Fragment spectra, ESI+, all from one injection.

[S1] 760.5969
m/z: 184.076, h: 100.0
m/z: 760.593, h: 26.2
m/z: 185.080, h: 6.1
Ion C42H83NO8P+, likely [M+H]+ of C42H82NO8P; structure open. Likely class: Glycerophospholipids. A better scan would help confirm this. Confidence 0.80. RT 18.3 min.

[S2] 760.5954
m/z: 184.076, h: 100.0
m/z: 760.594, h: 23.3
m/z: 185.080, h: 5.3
Ion C42H83NO8P+, likely [M+H]+ of C42H82NO8P; structure open. Likely class: Glycerophospholipids. A better scan would help confirm this. Confidence 0.77. RT 15.9 min.

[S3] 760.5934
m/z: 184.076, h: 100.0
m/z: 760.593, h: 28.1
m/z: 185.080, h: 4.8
Ion C42H83NO8P+, likely [M+H]+ of C42H82NO8P; structure open. Likely class: Glycerophospholipids. Confidence 0.86. RT 20.1 min.

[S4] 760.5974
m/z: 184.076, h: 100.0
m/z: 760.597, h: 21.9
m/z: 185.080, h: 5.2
Likely the lipid PC 34:1 (C42H82NO8P, [M+H]+). A better scan would help confirm this. Confidence 0.81. RT 16.6 min.

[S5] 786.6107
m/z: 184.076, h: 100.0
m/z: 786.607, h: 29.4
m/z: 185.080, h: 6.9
The ion is C44H85NO8P+. Likely class: Glycerophospholipids. Confidence 0.99. RT 29.4 min.

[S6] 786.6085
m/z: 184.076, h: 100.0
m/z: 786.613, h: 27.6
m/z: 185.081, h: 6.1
The ion is C44H85NO8P+. Likely class: Glycerophospholipids. Confidence 0.96. RT 17.6 min.

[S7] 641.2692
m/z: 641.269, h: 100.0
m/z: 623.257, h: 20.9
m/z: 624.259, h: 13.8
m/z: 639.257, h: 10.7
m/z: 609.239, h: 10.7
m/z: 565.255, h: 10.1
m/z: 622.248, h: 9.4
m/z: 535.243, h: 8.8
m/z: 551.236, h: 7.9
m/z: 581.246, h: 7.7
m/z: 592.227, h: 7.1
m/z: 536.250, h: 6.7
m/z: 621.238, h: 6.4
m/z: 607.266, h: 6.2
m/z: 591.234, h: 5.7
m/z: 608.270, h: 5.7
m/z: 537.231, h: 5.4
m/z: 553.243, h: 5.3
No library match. No formula scored well. Losses from the precursor: H2O to 623.257, CH4O to 609.239, C2H4O2 to 581.246. RT 22.7 min.

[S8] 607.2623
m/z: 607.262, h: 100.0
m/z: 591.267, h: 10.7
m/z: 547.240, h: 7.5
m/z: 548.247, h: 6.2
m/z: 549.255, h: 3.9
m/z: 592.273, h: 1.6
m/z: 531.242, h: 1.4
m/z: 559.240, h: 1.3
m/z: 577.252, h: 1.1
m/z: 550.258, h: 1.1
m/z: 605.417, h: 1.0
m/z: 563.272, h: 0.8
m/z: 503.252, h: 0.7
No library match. No formula scored well. Losses from the precursor: CH2O to 577.252, C2H4O2 to 547.240. RT 22.9 min.

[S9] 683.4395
m/z: 683.442, h: 100.0, annotation: precursor
m/z: 383.210, h: 7.3
m/z: 384.210, h: 3.0
m/z: 385.219, h: 1.7, annotation: C18H34NaO7+
Ion C35H64NaO11+, likely [M+Na]+ of C35H64O11; structure open. This ion alone may not settle the call. Confidence 0.71. RT 19.8 min.

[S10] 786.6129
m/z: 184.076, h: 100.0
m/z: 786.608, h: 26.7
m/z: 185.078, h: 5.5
Tentative composition C44H85NO8P+. Likely class: Glycerophospholipids. A better scan would help confirm this. Confidence 0.80. RT 18.1 min.

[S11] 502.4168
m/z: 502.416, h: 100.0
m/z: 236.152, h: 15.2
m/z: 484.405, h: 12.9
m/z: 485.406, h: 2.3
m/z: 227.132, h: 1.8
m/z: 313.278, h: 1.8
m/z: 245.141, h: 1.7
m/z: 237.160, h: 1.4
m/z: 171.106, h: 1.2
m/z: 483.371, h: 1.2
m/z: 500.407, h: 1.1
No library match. Candidate ion formulas, none certain: C28H56NO6+, score 0.77. Top candidate: [M+H]+ of C28H55NO6. Under C28H56NO6+: fragment formulas: 484.405 C28H54NO5+, 313.278 C19H37O3+, 245.141 C12H21O5+, 236.152 C10H22NO5+. Losses from the precursor: H2O to 484.405. RT 21.3 min.

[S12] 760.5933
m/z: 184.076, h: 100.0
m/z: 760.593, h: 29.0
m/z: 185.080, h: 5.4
Ion C42H83NO8P+, likely [M+H]+ of C42H82NO8P; structure open. Likely class: Glycerophospholipids. A better scan would help confirm this. Confidence 0.84. RT 17.4 min.

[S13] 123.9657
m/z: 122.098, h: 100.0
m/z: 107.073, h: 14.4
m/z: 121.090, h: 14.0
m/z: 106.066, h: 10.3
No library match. No formula scored well. RT 28.4 min.

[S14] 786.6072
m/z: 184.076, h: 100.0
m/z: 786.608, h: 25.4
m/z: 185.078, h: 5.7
The ion is C44H85NO8P+. Likely class: Glycerophospholipids. Confidence 0.96. RT 18.9 min.

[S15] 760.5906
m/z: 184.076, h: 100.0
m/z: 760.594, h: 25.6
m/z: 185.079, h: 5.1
Ion C42H83NO8P+, likely [M+H]+ of C42H82NO8P; structure open. Likely class: Glycerophospholipids. A better scan would help confirm this. Confidence 0.81. RT 17.3 min.

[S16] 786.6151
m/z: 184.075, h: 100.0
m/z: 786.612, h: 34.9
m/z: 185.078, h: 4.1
Tentative composition C44H85NO8P+. Likely class: Glycerophospholipids. Confidence 0.87. RT 18.0 min.

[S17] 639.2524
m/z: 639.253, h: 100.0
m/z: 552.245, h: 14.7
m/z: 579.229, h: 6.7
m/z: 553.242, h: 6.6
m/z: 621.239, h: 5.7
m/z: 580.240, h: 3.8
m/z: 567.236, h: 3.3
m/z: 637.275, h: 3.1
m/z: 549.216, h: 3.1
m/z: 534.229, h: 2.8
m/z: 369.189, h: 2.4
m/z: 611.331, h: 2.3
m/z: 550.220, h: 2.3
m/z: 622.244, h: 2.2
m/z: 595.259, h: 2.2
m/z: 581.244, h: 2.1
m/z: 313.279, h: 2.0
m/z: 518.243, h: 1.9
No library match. Candidate ion formulas, none certain: C35H35N4O8+, score 0.10. Losses from the precursor: H2O to 621.239, CO2 to 595.259, C2H4O2 to 579.229. RT 21.4 min.

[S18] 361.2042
m/z: 361.205, h: 100.0, annotation: precursor
m/z: 221.119, h: 16.5, annotation: C13H17O3+
m/z: 189.091, h: 5.1, annotation: C12H13O2+
m/z: 317.178, h: 4.8, annotation: C19H25O4+ (loss of C2H4O)
m/z: 359.214, h: 4.6
m/z: 209.119, h: 4.3, annotation: C12H17O3+
Tentative composition C21H29O5+. Confidence 0.73. RT 15.8 min.

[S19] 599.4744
m/z: 581.461, h: 100.0, annotation: C38H61O4+ (loss of H2O)
m/z: 599.474, h: 87.1, annotation: precursor
m/z: 527.415, h: 64.0, annotation: C34H55O4+ (loss of C4H8O)
m/z: 582.467, h: 47.6
m/z: 567.446, h: 41.5, annotation: C37H59O4+ (loss of CH4O)
m/z: 399.331, h: 35.1, annotation: C27H43O2+
m/z: 291.236, h: 30.6, annotation: C19H31O2+
m/z: 549.437, h: 20.2, annotation: C37H57O3+ (loss of CH6O2)
m/z: 568.452, h: 17.8
m/z: 528.418, h: 16.9
m/z: 359.302, h: 16.8
m/z: 517.412, h: 16.2, annotation: C36H53O2+ (loss of C2H10O3)
m/z: 495.385, h: 15.5, annotation: C33H51O3+
m/z: 109.102, h: 15.1, annotation: C8H13+
m/z: 173.135, h: 13.3, annotation: C13H17+
m/z: 487.383, h: 13.1, annotation: C31H51O4+
m/z: 535.423, h: 12.2, annotation: C36H55O3+ (loss of C2H8O2)
m/z: 331.267, h: 12.2, annotation: C22H35O2+
Tentative composition C38H63O5+. Confidence 0.69. RT 20.2 min.

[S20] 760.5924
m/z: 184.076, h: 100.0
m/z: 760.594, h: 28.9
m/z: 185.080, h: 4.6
Ion C42H83NO8P+, likely [M+H]+ of C42H82NO8P; structure open. Likely class: Glycerophospholipids. Confidence 0.88. RT 18.8 min.

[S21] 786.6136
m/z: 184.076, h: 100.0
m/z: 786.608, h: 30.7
Tentative composition C44H85NO8P+. Likely class: Glycerophospholipids. Confidence 0.54. RT 19.7 min.

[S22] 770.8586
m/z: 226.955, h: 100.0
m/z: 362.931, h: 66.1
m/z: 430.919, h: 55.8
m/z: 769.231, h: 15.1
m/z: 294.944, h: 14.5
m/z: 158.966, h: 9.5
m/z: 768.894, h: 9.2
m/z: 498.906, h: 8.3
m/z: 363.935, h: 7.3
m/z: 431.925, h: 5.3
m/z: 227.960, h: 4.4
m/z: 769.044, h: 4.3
Probably not a sample metabolite as such: salt cluster ion, C11H7O18F6Na10+. Confidence 0.90. RT 29.1 min.

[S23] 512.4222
m/z: 133.088, h: 100.0, annotation: C6H13O3+
m/z: 177.115, h: 54.6, annotation: C8H17O4+
m/z: 236.154, h: 38.7, annotation: C10H22NO5+
m/z: 495.395, h: 38.7, annotation: C26H55O8+ (loss of NH3)
m/z: 327.207, h: 30.2, annotation: C14H31O8+
m/z: 339.292, h: 30.1
m/z: 496.410, h: 26.7
m/z: 117.092, h: 18.2, annotation: C6H13O2+
m/z: 113.132, h: 14.2, annotation: C8H17+
m/z: 169.199, h: 13.5
m/z: 213.227, h: 11.4
m/z: 385.157, h: 10.4
Tentative composition C26H58NO8+. Likely class: Organooxygen compounds. Confidence 0.89. RT 21.2 min.

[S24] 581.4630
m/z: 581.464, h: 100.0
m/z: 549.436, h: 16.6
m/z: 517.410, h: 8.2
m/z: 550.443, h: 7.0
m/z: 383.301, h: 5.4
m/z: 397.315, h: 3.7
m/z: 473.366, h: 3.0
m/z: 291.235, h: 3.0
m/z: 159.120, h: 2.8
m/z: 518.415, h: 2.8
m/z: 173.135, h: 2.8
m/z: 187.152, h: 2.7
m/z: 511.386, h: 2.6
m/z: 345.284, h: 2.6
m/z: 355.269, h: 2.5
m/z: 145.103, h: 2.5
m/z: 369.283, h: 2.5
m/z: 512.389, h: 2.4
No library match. Candidate ion formulas, none certain: C38H61O4+, score 0.40. Losses from the precursor: CH4O to 549.436. By mass alone: 145.103 C11H13+. RT 20.2 min.

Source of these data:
Source: Desmonostoc sp.
MS platform: impact
Preparation in this study: Cyanobacterial extracts fractionated by activity-guided chromatography; bioactive fractions analysed by LC-HRMS/MS (Bruker impact QTOF) and GNPS dereplication.
Sample: fraction: BA6; strain: Cc2 (strain 142)
Title: Fractionation of strain 142 and 5
